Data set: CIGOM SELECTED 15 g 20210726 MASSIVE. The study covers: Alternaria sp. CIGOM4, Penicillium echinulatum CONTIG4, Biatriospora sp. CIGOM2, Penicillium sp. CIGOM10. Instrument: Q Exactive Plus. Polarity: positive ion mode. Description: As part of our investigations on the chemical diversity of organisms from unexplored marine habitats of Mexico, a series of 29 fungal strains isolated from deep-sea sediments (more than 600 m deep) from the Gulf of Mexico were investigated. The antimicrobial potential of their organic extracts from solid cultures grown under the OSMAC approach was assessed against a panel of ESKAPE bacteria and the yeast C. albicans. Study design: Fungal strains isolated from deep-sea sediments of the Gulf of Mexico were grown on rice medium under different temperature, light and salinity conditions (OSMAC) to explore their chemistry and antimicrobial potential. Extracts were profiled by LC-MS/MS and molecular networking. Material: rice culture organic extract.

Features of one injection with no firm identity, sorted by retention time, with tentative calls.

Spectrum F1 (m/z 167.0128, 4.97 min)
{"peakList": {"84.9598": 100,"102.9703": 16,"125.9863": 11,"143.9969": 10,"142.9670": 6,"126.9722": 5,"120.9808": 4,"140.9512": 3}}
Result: Likely inorganic or metal-containing ion. Confidence 0.80.

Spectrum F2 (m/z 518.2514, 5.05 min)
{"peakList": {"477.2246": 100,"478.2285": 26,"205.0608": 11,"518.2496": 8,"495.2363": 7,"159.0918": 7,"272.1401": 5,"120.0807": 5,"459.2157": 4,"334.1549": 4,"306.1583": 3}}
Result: Low-mass fragments fit 159.0918 C10H11N2+, 120.0807 C8H10N+.

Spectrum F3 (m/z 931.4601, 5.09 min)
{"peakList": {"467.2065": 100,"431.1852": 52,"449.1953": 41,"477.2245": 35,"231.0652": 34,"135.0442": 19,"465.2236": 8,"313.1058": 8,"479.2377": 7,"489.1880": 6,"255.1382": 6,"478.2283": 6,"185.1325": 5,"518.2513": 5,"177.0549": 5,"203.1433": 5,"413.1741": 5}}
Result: C54H68NaO12+; most likely C27H34O6 as [2M+Na]+. No structure assigned. Another ion of the same compound would help confirm this. Confidence 0.88.
Peaks: m/z 135.0442 C8H7O2+; m/z 177.0549 C10H9O3+; m/z 185.1325 C14H17+; m/z 203.1433 C14H19O+; m/z 231.0652 C13H11O4+; m/z 255.1382 C17H19O2+; m/z 313.1058 C16H18NaO5+; m/z 413.1741 C27H25O4+; m/z 431.1852 C27H27O5+; m/z 465.2236 C26H34NaO6+; m/z 467.2065 C27H31O7+; m/z 477.2245 C27H34NaO6+; m/z 479.2377 C36H31O+; m/z 489.1880 C27H30NaO7+

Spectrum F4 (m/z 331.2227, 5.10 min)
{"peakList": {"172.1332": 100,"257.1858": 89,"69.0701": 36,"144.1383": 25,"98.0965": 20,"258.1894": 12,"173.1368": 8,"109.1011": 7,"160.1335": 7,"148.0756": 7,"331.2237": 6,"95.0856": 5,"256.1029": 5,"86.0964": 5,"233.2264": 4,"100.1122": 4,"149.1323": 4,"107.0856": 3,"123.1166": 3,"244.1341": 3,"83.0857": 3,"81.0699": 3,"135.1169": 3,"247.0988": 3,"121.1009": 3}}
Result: Best ion formula, uncertain: C16H31N2O5+. The call may need more than this one scan. Confidence 0.55.
Ranked candidates for C16H30N2O5 [M+H]+: 0.11 CCCCCCCCCC(O)CC(=O)NCC(=O)NCC(=O)O (in silico); 0.89 something else
Peaks: m/z 69.0701 C5H9+; m/z 86.0964 C5H12N+; m/z 95.0856 C7H11+; m/z 98.0965 C6H12N+; m/z 100.1122 C6H14N+; m/z 109.1011 C8H13+; m/z 144.1383 C8H18NO+ (C8H13NO4 lost); m/z 148.0756 C9H10NO+ (C7H21NO4 lost); m/z 160.1335 C8H18NO2+ (C8H13NO3 lost); m/z 172.1332 C9H18NO2+ (C7H13NO3 lost); m/z 257.1858 C13H25N2O3+ (C3H6O2 lost); m/z 331.2237 precursor

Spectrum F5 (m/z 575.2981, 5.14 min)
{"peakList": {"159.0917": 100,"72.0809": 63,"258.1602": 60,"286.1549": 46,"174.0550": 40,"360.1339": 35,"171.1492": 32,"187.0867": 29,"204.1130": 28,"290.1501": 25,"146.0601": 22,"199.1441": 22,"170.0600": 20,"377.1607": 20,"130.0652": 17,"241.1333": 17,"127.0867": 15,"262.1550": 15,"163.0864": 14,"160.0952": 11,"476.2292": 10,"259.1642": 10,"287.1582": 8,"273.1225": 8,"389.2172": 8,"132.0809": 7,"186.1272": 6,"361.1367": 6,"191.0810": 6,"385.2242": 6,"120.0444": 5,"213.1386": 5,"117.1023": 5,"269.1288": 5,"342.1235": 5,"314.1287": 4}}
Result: C31H39N6O5+; most likely C31H38N6O5 as [M+H]+. No structure assigned. Confidence 0.79.
Peaks: m/z 72.0809 C4H10N+; m/z 117.1023 C5H13N2O+; m/z 120.0444 C7H6NO+; m/z 127.0867 C6H11N2O+; m/z 130.0652 C9H8N+; m/z 132.0809 C9H10N+; m/z 146.0601 C9H8NO+; m/z 159.0917 C10H11N2+; m/z 163.0864 C9H11N2O+; m/z 170.0600 C11H8NO+; m/z 171.1492 C9H19N2O+; m/z 174.0550 C10H8NO2+; m/z 186.1272 C13H16N+; m/z 187.0867 C11H11N2O+; m/z 191.0810 C10H11N2O2+; m/z 199.1441 C10H19N2O2+; m/z 204.1130 C11H14N3O+; m/z 213.1386 C14H17N2+; m/z 241.1333 C15H17N2O+; m/z 258.1602 C15H20N3O+; m/z 262.1550 C14H20N3O2+; m/z 269.1288 C16H17N2O2+; m/z 286.1549 C16H20N3O2+; m/z 290.1501 C15H20N3O3+; m/z 314.1287 C20H16N3O+; m/z 342.1235 C21H16N3O2+; m/z 360.1339 C21H18N3O3+; m/z 377.1607 C21H21N4O3+ (C10H18N2O2 lost); m/z 385.2242 C21H29N4O3+ (C10H10N2O2 lost); m/z 389.2172 C20H29N4O4+ (C11H10N2O lost); m/z 476.2292 C26H30N5O4+ (C5H9NO lost)

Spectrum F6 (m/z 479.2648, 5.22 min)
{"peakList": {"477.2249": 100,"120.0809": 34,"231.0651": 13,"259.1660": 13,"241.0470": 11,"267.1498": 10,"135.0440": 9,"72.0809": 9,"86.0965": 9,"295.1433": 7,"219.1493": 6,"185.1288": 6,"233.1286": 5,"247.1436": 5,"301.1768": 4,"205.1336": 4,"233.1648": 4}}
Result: Low-mass fragments fit 120.0809 C8H10N+, 86.0965 C5H12N+, 72.0809 C4H10N+. Often a marker: 120.0809 (phenylalanine immonium); isomers are possible.

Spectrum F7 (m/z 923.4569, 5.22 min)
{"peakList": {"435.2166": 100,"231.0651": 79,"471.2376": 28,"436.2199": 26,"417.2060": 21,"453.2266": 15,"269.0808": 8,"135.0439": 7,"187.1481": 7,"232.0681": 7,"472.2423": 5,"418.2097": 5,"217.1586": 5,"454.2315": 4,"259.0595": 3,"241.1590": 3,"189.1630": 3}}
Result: Best ion formula, uncertain: C54H67O13+. Another ion of the same compound would help confirm this. Confidence 0.88.
Peaks: m/z 135.0439 C8H7O2+; m/z 187.1481 C14H19+; m/z 217.1586 C15H21O+; m/z 231.0651 C13H11O4+; m/z 269.0808 C16H13O4+; m/z 417.2060 C27H29O4+; m/z 435.2166 C27H31O5+; m/z 453.2266 C27H33O6+; m/z 471.2376 C27H35O7+

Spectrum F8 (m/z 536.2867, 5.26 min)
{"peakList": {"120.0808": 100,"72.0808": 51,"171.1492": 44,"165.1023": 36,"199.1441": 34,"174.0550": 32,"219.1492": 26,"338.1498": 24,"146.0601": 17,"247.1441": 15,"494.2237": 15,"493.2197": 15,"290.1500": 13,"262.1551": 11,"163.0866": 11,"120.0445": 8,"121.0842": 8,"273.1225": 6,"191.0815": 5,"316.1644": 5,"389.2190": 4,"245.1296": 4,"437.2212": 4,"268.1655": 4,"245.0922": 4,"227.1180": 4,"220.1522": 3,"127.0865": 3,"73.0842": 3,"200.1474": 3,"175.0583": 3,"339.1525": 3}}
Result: C29H38N5O5+; most likely C29H37N5O5 as [M+H]+. No structure assigned. Confidence 0.83.
Peaks: m/z 72.0808 C4H10N+; m/z 120.0445 C7H6NO+; m/z 120.0808 C8H10N+; m/z 146.0601 C9H8NO+; m/z 163.0866 C9H11N2O+; m/z 165.1023 C9H13N2O+; m/z 171.1492 C9H19N2O+; m/z 174.0550 C10H8NO2+; m/z 191.0815 C10H11N2O2+; m/z 199.1441 C10H19N2O2+; m/z 219.1492 C13H19N2O+; m/z 245.1296 C14H17N2O2+; m/z 247.1441 C14H19N2O2+; m/z 262.1551 C14H20N3O2+; m/z 290.1500 C15H20N3O3+; m/z 338.1498 C19H20N3O3+ (C10H18N2O2 lost); m/z 389.2190 C20H29N4O4+ (C9H9NO lost)

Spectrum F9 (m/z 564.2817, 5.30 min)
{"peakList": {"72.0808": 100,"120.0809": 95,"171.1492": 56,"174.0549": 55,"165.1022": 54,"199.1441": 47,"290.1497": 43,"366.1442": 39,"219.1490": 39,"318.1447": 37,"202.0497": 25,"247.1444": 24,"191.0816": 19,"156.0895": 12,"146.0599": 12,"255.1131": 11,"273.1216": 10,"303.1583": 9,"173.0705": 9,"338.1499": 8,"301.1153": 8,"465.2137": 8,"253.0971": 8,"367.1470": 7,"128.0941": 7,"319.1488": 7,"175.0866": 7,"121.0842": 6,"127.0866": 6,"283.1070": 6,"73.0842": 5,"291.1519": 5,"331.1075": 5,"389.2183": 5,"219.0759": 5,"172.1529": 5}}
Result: Formula candidates: C30H38N5O6+, score 0.17. Low-mass fragments fit 171.1492 C9H19N2O+, 165.1022 C9H13N2O+, 127.0866 C6H11N2O+, 120.0809 C8H10N+, 72.0808 C4H10N+. Often a marker: 120.0809 (phenylalanine immonium); isomers are possible.

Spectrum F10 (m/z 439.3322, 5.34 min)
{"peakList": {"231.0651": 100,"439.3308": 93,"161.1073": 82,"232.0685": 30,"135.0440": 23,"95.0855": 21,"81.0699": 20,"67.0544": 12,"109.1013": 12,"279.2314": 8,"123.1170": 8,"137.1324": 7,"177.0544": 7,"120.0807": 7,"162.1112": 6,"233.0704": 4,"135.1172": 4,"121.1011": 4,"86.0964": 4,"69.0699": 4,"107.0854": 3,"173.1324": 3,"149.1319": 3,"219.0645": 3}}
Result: Low-mass fragments fit 161.1073 C10H13N2+, 137.1324 C10H17+, 123.1170 C9H15+, 120.0807 C8H10N+, 109.1013 C8H13+, 95.0855 C7H11+, 81.0699 C6H9+, 67.0544 C5H7+.

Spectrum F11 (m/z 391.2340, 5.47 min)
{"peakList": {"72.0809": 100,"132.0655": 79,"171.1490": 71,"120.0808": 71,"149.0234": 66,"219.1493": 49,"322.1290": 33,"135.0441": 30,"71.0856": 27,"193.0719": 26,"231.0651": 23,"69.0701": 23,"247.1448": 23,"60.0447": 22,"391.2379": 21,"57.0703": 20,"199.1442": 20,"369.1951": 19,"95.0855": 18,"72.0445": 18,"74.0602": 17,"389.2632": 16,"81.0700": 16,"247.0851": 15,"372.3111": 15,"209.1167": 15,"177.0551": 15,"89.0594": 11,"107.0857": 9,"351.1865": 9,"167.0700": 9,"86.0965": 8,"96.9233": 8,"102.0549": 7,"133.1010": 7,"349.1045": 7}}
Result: Best ion formula, uncertain: C20H31N4O4+. Confidence 0.53.
Peaks: m/z 57.0703 C4H9+; m/z 60.0447 C2H6NO+; m/z 69.0701 C5H9+; m/z 71.0856 C5H11+; m/z 72.0445 C3H6NO+; m/z 72.0809 C4H10N+; m/z 74.0602 C3H8NO+; m/z 81.0700 C6H9+; m/z 86.0965 C5H12N+; m/z 95.0855 C7H11+; m/z 102.0549 C4H8NO2+; m/z 107.0857 C8H11+; m/z 120.0808 C8H10N+; m/z 132.0655 C5H10NO3+; m/z 133.1010 C10H13+; m/z 135.0441 C8H7O2+; m/z 149.0234 C8H5O3+; m/z 167.0700 C9H11O3+; m/z 171.1490 C9H19N2O+; m/z 177.0551 C10H9O3+; m/z 193.0719 C8H9N4O2+ (C12H22O2 lost); m/z 199.1442 C10H19N2O2+ (C10H12N2O2 lost); m/z 209.1167 C12H17O3+ (C8H14N4O lost); m/z 219.1493 C13H19N2O+ (C7H12N2O3 lost); m/z 231.0651 C13H11O4+ (C7H20N4 lost); m/z 247.1448 C14H19N2O2+ (C6H12N2O2 lost); m/z 391.2379 precursor

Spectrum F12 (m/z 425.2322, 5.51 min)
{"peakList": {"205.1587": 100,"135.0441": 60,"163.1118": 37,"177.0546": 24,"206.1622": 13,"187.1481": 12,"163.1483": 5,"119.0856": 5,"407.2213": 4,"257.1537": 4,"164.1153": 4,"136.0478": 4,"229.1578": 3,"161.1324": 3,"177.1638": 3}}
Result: C26H33O5+; most likely C26H32O5 as [M+H]+. No structure assigned. Confidence 0.83.
Peaks: m/z 119.0856 C9H11+; m/z 135.0441 C8H7O2+; m/z 163.1118 C11H15O+; m/z 163.1483 C12H19+; m/z 177.0546 C10H9O3+; m/z 187.1481 C14H19+; m/z 205.1587 C14H21O+; m/z 257.1537 C17H21O2+ (C9H12O3 lost); m/z 407.2213 C26H31O4+ (H2O lost)

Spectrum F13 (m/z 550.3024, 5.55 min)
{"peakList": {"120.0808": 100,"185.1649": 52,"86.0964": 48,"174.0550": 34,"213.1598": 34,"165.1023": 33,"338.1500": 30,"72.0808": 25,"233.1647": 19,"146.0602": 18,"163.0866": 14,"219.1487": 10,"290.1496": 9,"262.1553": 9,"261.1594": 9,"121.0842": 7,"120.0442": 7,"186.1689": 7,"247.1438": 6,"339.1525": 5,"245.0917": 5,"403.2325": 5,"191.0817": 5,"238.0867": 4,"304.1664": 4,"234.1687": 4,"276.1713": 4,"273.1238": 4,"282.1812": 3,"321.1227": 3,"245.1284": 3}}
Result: Best ion formula, uncertain: C30H40N5O5+. Confidence 0.79.
Peaks: m/z 72.0808 C4H10N+; m/z 86.0964 C5H12N+; m/z 120.0442 C7H6NO+; m/z 120.0808 C8H10N+; m/z 146.0602 C9H8NO+; m/z 163.0866 C9H11N2O+; m/z 165.1023 C9H13N2O+; m/z 174.0550 C10H8NO2+; m/z 185.1649 C10H21N2O+; m/z 191.0817 C10H11N2O2+; m/z 213.1598 C11H21N2O2+; m/z 219.1487 C13H19N2O+; m/z 233.1647 C14H21N2O+; m/z 238.0867 C15H12NO2+; m/z 245.0917 C13H13N2O3+; m/z 247.1438 C14H19N2O2+; m/z 261.1594 C15H21N2O2+; m/z 262.1553 C14H20N3O2+; m/z 290.1496 C15H20N3O3+; m/z 338.1500 C19H20N3O3+

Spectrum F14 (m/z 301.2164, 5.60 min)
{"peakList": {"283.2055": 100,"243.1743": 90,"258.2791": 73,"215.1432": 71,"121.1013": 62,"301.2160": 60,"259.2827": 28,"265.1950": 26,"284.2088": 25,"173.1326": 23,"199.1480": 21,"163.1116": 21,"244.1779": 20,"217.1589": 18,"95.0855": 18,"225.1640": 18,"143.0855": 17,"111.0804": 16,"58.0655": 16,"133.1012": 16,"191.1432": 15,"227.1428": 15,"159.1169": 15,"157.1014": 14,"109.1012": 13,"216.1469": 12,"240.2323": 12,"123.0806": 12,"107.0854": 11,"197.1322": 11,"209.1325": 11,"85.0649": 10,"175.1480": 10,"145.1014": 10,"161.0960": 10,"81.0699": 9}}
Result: C20H29O2+; most likely C20H28O2 as [M+H]+. No structure assigned. Confidence 0.76.
Ranked candidates for C20H28O2 [M+H]+: 0.09 11-cis-3-hydroxyretinal, CC(C=CC=C(C)C=CC1=C(C)CC(O)CC1(C)C)=CC=O; 0.03 CC(C)(O)c1ccc2c(c1)CCC1C(C)(C)C(=O)CCC21C; 0.88 something else
Peaks: m/z 81.0699 C6H9+; m/z 85.0649 C5H9O+; m/z 95.0855 C7H11+; m/z 107.0854 C8H11+ (C12H18O2 lost); m/z 109.1012 C8H13+ (C12H16O2 lost); m/z 111.0804 C7H11O+ (C13H18O lost); m/z 121.1013 C9H13+ (C11H16O2 lost); m/z 123.0806 C8H11O+ (C12H18O lost); m/z 133.1012 C10H13+ (C10H16O2 lost); m/z 143.0855 C11H11+ (C9H18O2 lost); m/z 145.1014 C11H13+ (C9H16O2 lost); m/z 157.1014 C12H13+ (C8H16O2 lost); m/z 159.1169 C12H15+ (C8H14O2 lost); m/z 161.0960 C11H13O+ (C9H16O lost); m/z 163.1116 C11H15O+ (C9H14O lost); m/z 173.1326 C13H17+ (C7H12O2 lost); m/z 175.1480 C13H19+ (C7H10O2 lost); m/z 191.1432 C13H19O+ (C7H10O lost); m/z 197.1322 C15H17+ (C5H12O2 lost); m/z 199.1480 C15H19+ (C5H10O2 lost); m/z 215.1432 C15H19O+ (C5H10O lost); m/z 217.1589 C15H21O+ (C5H8O lost); m/z 225.1640 C17H21+ (C3H8O2 lost); m/z 227.1428 C16H19O+ (C4H10O lost); m/z 243.1743 C17H23O+ (C3H6O lost); m/z 265.1950 C20H25+ (2 H2O lost); m/z 283.2055 C20H27O+ (H2O lost); m/z 301.2160 precursor

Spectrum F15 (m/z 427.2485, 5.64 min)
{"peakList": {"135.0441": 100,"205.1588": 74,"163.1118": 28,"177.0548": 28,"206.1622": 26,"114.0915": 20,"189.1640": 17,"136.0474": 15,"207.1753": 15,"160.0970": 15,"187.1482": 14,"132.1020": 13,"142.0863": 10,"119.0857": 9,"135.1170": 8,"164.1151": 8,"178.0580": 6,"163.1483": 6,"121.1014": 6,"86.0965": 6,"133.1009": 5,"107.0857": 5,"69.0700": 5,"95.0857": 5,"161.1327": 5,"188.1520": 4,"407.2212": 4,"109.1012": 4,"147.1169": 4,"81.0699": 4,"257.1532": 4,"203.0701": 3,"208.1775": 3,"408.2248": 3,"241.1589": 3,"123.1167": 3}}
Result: Best ion formula, uncertain: C26H35O5+. Confidence 0.62.
Peaks: m/z 69.0700 C5H9+; m/z 95.0857 C7H11+; m/z 107.0857 C8H11+; m/z 109.1012 C8H13+; m/z 119.0857 C9H11+; m/z 121.1014 C9H13+; m/z 133.1009 C10H13+; m/z 135.0441 C8H7O2+; m/z 135.1170 C10H15+; m/z 161.1327 C12H17+; m/z 163.1118 C11H15O+; m/z 163.1483 C12H19+; m/z 177.0548 C10H9O3+; m/z 187.1482 C14H19+; m/z 189.1640 C14H21+; m/z 205.1588 C14H21O+; m/z 207.1753 C14H23O+

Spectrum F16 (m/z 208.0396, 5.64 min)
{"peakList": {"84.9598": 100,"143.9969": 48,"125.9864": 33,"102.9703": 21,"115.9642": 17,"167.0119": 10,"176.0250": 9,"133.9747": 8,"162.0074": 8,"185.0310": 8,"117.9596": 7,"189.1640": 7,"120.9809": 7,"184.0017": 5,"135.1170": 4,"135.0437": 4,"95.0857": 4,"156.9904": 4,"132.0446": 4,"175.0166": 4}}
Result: Probably not a sample metabolite as such: calcium adduct ion, CaC7H10N3O2+. Confidence 0.80.
